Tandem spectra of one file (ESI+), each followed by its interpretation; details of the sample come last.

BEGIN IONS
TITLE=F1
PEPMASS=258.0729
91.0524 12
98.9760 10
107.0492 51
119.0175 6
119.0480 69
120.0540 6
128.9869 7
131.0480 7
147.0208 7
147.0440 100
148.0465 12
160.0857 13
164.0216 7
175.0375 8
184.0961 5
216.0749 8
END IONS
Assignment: Ion formula probably C12H13NNaO4+. Another ion of the same compound would help confirm this. Observed at 39 s.
Peak assignments: m/z 147.0440 C9H7O2+; m/z 131.0480 C9H7O+; m/z 119.0480 C8H7O+; m/z 107.0492 C7H7O+

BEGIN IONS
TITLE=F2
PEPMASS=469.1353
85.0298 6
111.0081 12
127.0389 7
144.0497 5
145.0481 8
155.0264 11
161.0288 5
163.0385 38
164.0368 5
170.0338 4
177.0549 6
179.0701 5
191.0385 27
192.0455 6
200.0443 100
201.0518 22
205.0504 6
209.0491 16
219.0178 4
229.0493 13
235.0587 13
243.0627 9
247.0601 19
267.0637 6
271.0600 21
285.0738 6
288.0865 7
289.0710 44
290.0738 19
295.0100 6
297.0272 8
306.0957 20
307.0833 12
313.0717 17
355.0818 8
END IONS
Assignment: Likely formula C21H24O12 ([M+H]+, ion C21H25O12+). Observed at 29 s.

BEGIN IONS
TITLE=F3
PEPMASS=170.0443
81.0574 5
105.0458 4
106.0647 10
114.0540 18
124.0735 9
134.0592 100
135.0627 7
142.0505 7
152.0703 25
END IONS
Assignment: Ion formula probably C7H8NO4+. This spectrum alone may not be enough to confirm it. Some main peaks are unassigned, so the spectrum may be mixed. Observed at 22 s.

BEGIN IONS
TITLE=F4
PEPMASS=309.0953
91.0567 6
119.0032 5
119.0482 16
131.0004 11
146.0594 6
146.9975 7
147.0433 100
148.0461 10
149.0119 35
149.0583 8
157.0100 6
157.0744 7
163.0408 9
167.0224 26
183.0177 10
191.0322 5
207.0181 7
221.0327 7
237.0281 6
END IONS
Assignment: Ion formula probably C15H17O7+. Likely class: Cinnamic acids and derivatives. Observed at 110 s.
Peak assignments: m/z 149.0583 C9H9O2+; m/z 147.0433 C9H7O2+; m/z 119.0482 C8H7O+

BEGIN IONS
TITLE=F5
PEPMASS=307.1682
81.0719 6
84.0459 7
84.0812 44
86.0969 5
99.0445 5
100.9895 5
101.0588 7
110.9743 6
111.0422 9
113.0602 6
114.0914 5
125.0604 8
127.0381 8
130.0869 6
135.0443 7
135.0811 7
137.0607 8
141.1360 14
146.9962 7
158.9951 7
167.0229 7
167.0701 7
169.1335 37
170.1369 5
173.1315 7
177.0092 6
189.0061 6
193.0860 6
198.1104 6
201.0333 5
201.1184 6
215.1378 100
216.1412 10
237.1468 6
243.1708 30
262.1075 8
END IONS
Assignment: Candidate ion formulas, none certain: C13H27N2O4S+, score 0.55. Top candidate: [M+H]+ of C13H26N2O4S. Under C13H27N2O4S+: fragments: 243.1708 C12H23N2O3+, 215.1378 C10H19N2O3+, 169.1335 C9H17N2O+, 167.0701 C9H11O3+, 135.0443 C8H7O2+, 127.0381 C6H7O3+, 114.0914 C6H12NO+, 113.0602 C6H9O2+, 110.9743 CH3O4S+, 101.0588 C5H9O2+, 99.0445 C5H7O2+, 86.0969 C5H12N+, 84.0812 C5H10N+. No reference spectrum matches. Observed at 63 s.

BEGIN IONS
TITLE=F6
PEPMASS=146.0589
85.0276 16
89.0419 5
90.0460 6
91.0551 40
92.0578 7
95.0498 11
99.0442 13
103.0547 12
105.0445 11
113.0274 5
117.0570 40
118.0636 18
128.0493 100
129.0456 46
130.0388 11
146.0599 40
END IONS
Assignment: Mass differences fit H2O to 128.0493, CO to 118.0636. By mass alone: 130.0388 C7H4N3+, 128.0493 C9H6N+, 105.0445 C6H5N2+, 103.0547 C8H7+, 99.0442 C5H7O2+. Formula: undetermined. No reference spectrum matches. Observed at 35 s.

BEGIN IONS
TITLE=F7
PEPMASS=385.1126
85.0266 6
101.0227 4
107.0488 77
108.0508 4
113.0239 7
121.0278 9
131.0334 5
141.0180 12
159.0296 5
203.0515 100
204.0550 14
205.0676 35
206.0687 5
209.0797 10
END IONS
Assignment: Ion formula C17H21O10+; adduct and structure open. A better scan would help confirm this. Some main peaks are unassigned, so the spectrum may be mixed. Observed at 99 s.

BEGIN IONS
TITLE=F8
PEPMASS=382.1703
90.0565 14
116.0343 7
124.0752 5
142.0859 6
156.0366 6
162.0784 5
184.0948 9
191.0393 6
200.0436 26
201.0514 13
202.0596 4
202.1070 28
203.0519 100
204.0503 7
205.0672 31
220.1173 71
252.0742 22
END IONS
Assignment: Ion formula C15H28NO10+; adduct and structure open. Some main peaks are unassigned, so the spectrum may be mixed. Observed at 45 s.

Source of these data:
Source: Malus domestica
MS platform: maXis
Method: maXis Impact HD, C18, positive
Extract: ethanol-water (9:1)
Material: apple cider
Strain: Fuji
Repository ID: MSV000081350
